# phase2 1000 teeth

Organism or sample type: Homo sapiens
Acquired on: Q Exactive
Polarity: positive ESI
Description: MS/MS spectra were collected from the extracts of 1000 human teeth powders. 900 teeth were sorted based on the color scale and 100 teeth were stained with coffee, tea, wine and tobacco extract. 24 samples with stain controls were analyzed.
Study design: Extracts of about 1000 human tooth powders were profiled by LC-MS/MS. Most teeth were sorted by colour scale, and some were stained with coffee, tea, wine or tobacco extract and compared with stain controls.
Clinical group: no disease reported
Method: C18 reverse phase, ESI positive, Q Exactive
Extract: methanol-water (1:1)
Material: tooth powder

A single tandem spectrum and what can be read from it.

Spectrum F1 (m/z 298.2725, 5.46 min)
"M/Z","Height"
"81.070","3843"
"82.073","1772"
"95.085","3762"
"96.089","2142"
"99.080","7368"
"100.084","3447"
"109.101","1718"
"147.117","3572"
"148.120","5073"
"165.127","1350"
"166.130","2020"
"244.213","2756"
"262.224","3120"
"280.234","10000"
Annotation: Fragment formulas: 99.080 C6H11O+, 81.070 C6H9+. Ion formula probably C18H36NO2+. Much of the strong signal is not assigned to this ion.
